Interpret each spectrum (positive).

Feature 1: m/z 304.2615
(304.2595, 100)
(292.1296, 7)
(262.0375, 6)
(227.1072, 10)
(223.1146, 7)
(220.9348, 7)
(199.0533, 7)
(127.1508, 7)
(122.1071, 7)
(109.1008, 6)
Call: The ion is C18H35NNaO+. Another ion of the same compound would help confirm this. Eluted at 8.0 min.

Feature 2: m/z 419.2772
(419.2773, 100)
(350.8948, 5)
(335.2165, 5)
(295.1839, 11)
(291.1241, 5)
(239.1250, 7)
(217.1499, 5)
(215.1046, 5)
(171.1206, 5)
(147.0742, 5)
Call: Tentative composition C23H40NaO5+. Another ion of the same compound would help confirm this. Eluted at 6.5 min.

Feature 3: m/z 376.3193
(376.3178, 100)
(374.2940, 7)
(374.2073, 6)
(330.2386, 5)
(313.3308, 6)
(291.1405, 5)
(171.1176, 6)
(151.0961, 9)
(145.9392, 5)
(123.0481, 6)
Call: Tentative composition C24H42NO2+. A better scan would help confirm this. Eluted at 8.1 min.

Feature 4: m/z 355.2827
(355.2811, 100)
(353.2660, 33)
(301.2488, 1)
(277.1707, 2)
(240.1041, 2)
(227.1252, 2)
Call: Tentative composition C21H39O4+. A better scan would help confirm this. Eluted at 6.5 min.

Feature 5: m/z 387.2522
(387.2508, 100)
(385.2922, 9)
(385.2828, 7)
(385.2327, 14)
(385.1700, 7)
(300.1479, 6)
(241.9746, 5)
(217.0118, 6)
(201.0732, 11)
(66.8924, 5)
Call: Tentative composition C24H35O4+. A better scan would help confirm this. Eluted at 6.2 min.

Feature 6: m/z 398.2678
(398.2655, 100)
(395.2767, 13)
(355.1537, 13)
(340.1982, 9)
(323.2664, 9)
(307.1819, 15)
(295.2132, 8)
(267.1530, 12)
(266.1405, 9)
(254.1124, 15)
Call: Tentative composition C23H37NNaO3+. Another ion of the same compound would help confirm this. Eluted at 5.3 min.

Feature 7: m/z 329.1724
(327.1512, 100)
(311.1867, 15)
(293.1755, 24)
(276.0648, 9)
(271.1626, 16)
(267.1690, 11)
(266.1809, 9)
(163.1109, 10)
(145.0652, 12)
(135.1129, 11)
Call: Tentative composition C18H26NaO4+. Another ion of the same compound would help confirm this. Some main peaks are unassigned, so the spectrum may be mixed. Eluted at 3.1 min.

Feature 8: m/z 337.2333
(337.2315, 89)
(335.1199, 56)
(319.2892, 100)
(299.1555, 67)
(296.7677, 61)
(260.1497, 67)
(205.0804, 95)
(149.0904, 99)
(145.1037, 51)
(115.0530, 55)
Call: Tentative composition C18H34NaO4+. A better scan would help confirm this. Some main peaks are unassigned, so the spectrum may be mixed. Eluted at 6.3 min.

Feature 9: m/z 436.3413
(436.3394, 54) "precursor"
(433.3178, 9)
(385.8108, 9)
(367.1475, 9)
(340.2919, 24)
(339.2861, 100) "C21H39O3+"
(270.2389, 21)
(139.0378, 12) "C7H7O3+"
(122.0549, 12)
(121.0625, 9)
Call: Tentative composition C26H46NO4+. A better scan would help confirm this. Estimated probability 0.73. Eluted at 8.6 min.

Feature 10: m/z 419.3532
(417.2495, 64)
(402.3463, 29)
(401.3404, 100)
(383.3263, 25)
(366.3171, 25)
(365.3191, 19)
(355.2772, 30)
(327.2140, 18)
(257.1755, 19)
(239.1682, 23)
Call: Tentative composition C27H47O3+. Some main peaks are unassigned, so the spectrum may be mixed. Eluted at 6.9 min.

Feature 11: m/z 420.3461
(420.3441, 100) "precursor"
(402.3316, 15) "C26H44NO2+"
(351.2950, 10)
(291.2079, 10)
(290.2081, 79) "C18H28NO2+"
(278.2063, 21)
(250.2098, 9)
(220.1676, 9) "C14H22NO+"
(206.1158, 9) "C12H16NO2+"
(195.1221, 8)
Call: Tentative composition C26H46NO3+. Estimated probability 0.57. Eluted at 8.5 min.

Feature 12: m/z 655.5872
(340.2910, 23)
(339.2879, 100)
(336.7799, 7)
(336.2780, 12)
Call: Tentative composition C38H80NaO6+. A better scan would help confirm this. Estimated probability 0.86. Eluted at 8.5 min.

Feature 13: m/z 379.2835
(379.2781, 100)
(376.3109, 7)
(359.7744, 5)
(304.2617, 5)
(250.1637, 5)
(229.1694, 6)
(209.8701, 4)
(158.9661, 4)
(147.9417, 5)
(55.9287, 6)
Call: The ion is C21H40NaO4+. Another ion of the same compound would help confirm this. Eluted at 8.2 min.

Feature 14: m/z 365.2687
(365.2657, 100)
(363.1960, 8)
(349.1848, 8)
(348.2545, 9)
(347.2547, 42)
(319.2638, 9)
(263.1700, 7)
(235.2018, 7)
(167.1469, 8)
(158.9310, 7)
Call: Tentative composition C22H37O4+. Eluted at 6.0 min.

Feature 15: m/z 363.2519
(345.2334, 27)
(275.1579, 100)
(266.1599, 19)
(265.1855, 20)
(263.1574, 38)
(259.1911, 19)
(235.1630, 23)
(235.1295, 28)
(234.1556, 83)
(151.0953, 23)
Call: The ion is C20H36NaO4+. A better scan would help confirm this. Some main peaks are unassigned, so the spectrum may be mixed. Eluted at 7.9 min.

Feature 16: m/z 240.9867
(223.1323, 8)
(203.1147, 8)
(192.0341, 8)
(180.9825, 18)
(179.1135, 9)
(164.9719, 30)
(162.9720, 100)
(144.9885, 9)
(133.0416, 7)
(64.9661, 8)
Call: Reads as inorganic or metal-containing ion. A better scan would help confirm this. Estimated probability 0.73. Eluted at 1.6 min.

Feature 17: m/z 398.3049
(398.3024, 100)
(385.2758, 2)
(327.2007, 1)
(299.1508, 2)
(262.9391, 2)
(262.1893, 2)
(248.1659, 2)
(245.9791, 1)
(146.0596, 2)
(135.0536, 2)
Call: Tentative composition C24H41NNaO2+. Another ion of the same compound would help confirm this. Eluted at 8.3 min.

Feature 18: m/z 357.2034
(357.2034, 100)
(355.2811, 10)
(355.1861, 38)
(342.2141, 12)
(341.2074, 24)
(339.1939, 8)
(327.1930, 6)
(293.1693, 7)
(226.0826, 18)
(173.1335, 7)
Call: Tentative composition C20H30NaO4+. A better scan would help confirm this. Eluted at 3.6 min.

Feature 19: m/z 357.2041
(357.2003, 53) "precursor"
(355.2715, 18)
(355.2417, 30)
(339.1890, 21) "C20H28NaO3+"
(315.1189, 21)
(312.1591, 21)
(311.1607, 88) "C18H24NaO3+"
(270.1565, 100)
(230.1205, 21)
(229.1184, 58) "C13H18NaO2+"
Call: Tentative composition C20H30NaO4+. A better scan would help confirm this. Estimated probability 0.72. Eluted at 5.2 min.

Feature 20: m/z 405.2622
(403.2443, 19)
(388.2543, 39)
(387.2497, 100) "C22H36NaO4+"
(374.2221, 10)
(358.1754, 21)
(357.1726, 26)
(279.1697, 10)
(261.0788, 9)
(245.0838, 9)
(172.8067, 10)
Call: Likely formula C22H38O5 ([M+Na]+, ion C22H38NaO5+). A better scan would help confirm this. Estimated probability 0.85. Eluted at 5.8 min.
Possible structures for C22H38O5 [M+Na]+ (probability): misoprostol, CCCCC(C)(O)CC=CC1C(O)CC(=O)C1CCCCCCC(=O)OC, p=0.30; CCC1CC1CC(O)CCC1C(O)CC(=O)C1CCCCCC(C)C(=O)O, p=0.04; 16,16-dimethyl Prostaglandin E1, CCCCC(C)(C)C(O)C=CC1C(O)CC(=O)C1CCCCCCC(=O)O, p=0.03; none of these, p=0.63

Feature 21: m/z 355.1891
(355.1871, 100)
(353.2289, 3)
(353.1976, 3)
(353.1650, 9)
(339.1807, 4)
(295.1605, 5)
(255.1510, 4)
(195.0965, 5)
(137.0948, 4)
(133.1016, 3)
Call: Tentative composition C20H28NaO4+. A better scan would help confirm this. Eluted at 3.7 min.

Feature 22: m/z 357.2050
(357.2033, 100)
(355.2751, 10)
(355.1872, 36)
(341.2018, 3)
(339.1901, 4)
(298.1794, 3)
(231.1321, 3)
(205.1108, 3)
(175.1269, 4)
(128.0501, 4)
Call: Tentative composition C20H30NaO4+. Another ion of the same compound would help confirm this. Eluted at 4.0 min.

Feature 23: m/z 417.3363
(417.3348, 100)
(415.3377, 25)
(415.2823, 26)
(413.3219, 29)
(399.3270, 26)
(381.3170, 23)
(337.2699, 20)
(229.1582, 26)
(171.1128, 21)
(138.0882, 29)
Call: Tentative composition C27H45O3+. Some main peaks are unassigned, so the spectrum may be mixed. Eluted at 7.8 min.

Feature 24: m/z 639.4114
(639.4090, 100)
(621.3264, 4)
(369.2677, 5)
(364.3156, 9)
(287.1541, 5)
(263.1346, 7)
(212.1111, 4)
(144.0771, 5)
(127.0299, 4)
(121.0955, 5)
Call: Tentative composition C33H60NaO10+. Another ion of the same compound would help confirm this. Eluted at 6.3 min.

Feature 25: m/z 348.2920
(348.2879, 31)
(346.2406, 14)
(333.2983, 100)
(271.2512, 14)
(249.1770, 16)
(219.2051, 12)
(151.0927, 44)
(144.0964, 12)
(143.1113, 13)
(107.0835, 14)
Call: Tentative composition C22H38NO2+. A better scan would help confirm this. Some main peaks are unassigned, so the spectrum may be mixed. Eluted at 7.0 min.

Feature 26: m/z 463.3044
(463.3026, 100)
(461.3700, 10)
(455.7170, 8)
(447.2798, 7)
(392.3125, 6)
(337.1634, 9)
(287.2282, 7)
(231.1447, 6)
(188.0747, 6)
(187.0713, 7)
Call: Tentative composition C25H44NaO6+. Another ion of the same compound would help confirm this. Eluted at 6.5 min.

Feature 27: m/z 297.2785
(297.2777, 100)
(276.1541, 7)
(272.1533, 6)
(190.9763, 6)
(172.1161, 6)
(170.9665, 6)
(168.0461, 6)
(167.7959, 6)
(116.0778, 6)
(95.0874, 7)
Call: Tentative composition C19H37O2+. A better scan would help confirm this. Eluted at 7.1 min.

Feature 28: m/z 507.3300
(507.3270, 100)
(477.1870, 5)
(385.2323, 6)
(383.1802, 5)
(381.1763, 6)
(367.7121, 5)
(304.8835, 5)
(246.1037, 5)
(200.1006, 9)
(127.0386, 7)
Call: Tentative composition C29H47O7+. A better scan would help confirm this. Eluted at 6.5 min.

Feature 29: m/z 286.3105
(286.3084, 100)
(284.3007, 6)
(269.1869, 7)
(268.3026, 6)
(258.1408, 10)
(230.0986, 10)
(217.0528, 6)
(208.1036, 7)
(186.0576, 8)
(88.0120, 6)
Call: Tentative composition C18H40NO+. A better scan would help confirm this. Eluted at 6.9 min.

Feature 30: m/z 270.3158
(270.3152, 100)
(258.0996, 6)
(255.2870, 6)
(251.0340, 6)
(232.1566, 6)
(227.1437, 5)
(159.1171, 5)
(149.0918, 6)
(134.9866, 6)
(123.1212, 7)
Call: Tentative composition C18H40N+. A better scan would help confirm this. Eluted at 6.7 min.

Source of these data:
Organism: Cyanobacteria
MS platform: maXis
Preparation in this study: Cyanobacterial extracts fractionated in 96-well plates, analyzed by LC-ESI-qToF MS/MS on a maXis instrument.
Method: LC-ESI-qToF MS/MS, maXis
Data set: Cyanobacteria
